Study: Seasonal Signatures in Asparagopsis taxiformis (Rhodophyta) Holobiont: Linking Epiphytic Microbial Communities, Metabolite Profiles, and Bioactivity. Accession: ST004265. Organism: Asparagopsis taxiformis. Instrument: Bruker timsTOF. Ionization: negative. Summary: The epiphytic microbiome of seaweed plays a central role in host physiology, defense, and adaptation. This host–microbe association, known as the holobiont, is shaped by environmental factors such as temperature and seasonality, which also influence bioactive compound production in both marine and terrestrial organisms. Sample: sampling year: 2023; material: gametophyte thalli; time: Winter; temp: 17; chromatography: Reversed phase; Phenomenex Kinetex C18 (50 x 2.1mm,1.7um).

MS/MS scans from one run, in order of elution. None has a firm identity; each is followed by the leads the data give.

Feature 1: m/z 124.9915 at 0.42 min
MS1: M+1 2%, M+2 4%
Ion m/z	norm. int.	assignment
106.981	42	C2H3O3S- loss of H2O
107.983	4
122.975	4
124.991	100	precursor
Which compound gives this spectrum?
[M-H]- of C2H6O4S, probably Isethionic acid, O=S(=O)(O)CCO.
Ranked candidates for C2H6O4S [M-H]-: Isethionic acid, O=S(=O)(O)CCO: 73%; something else: 27%

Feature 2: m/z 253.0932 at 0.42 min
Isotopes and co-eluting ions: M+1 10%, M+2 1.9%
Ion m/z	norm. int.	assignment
101.024	100	C4H5O3- loss of C5H12O5
113.025	28	C5H5O3- loss of C4H12O5
119.035	39	C4H7O4- loss of C5H10O4
125.025	17	C6H5O3- loss of C3H12O5
155.047	30
175.061	18	C7H11O5- loss of C2H6O3
193.072	16	C7H13O6- loss of C2H4O2
253.090	36	precursor
Annotation?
C9H17O8-; most likely C7H14O6 as [M+CH3COO]-. No structure assigned.

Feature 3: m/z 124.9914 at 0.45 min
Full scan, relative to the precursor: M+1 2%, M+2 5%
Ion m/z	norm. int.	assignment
106.982	39	C2H3O3S- loss of H2O
122.975	5
124.992	100	precursor
What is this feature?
Tentatively Isethionic acid, O=S(=O)(O)CCO (C2H6O4S, [M-H]-). This scan alone may not settle the call.
Ranked candidates for C2H6O4S [M-H]-: Isethionic acid, O=S(=O)(O)CCO: 68%; something else: 32%

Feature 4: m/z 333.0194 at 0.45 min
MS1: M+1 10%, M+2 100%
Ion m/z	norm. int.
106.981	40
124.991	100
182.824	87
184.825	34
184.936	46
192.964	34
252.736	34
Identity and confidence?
Likely inorganic or metal-containing ion.

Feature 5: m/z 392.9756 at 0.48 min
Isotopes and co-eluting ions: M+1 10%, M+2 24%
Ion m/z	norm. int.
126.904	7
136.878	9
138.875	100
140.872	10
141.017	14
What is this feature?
Likely inorganic or metal-containing ion.

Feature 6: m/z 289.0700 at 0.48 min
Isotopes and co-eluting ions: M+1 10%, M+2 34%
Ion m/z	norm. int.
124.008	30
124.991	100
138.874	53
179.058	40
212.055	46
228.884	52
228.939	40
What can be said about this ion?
Ion formula probably C9H18ClO8-. Another ion of the same compound would help confirm this. Some main peaks are unassigned, so the spectrum may be mixed.

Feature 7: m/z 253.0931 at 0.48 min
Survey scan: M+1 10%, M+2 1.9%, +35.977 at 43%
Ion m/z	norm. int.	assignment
101.024	100	C4H5O3- loss of C5H12O5
102.027	19
113.025	51	C5H5O3- loss of C4H12O5
119.037	24
126.905	36
143.035	15	C6H7O4- loss of C3H10O4
149.045	14	C5H9O5- loss of C4H8O3
152.037	31
161.045	15	C6H9O5- loss of C3H8O3
161.052	17
170.030	12
172.833	14
175.061	14	C7H11O5- loss of C2H6O3
193.073	13
253.092	24	precursor
What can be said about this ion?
Ion formula probably C9H17O8-.

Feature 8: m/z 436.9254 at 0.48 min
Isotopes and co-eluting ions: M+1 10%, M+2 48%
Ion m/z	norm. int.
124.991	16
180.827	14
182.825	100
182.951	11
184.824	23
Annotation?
Likely inorganic or metal-containing ion.

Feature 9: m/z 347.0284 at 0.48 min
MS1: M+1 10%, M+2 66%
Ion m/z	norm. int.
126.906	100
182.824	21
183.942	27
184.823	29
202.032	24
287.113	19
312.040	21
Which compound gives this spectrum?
Likely inorganic or metal-containing ion. This scan alone may not settle the call.

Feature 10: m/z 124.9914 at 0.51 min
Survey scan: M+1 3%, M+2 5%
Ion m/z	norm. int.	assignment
106.981	39	C2H3O3S- loss of H2O
122.976	7
124.991	100	precursor
Annotation?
[M-H]- of C2H6O4S, probably Isethionic acid, O=S(=O)(O)CCO.
Ranked candidates for C2H6O4S [M-H]-: Isethionic acid, O=S(=O)(O)CCO: 73%; something else: 27%

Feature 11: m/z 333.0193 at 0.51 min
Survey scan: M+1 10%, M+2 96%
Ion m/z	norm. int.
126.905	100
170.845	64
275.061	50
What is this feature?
Ion formula probably C9H18BrO8-. This scan alone may not settle the call.

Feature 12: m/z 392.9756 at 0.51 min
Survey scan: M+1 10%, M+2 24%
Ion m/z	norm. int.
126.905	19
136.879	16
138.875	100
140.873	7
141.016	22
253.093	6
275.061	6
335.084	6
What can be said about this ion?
Likely inorganic or metal-containing ion.

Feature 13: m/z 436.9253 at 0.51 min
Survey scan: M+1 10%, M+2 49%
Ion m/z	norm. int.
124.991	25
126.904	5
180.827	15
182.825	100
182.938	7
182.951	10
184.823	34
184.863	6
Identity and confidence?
Likely inorganic or metal-containing ion.

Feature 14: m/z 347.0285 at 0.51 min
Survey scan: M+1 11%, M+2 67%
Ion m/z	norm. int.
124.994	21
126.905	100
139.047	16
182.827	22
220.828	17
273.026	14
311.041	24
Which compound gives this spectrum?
Likely inorganic or metal-containing ion.

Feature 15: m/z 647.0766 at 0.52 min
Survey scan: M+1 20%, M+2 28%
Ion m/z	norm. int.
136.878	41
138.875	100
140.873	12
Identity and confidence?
Likely inorganic or metal-containing ion.

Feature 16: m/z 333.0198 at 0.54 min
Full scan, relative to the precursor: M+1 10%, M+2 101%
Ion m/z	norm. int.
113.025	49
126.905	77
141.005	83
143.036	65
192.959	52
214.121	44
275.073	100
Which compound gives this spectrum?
Ion formula probably C9H18BrO8-. This scan alone may not settle the call.
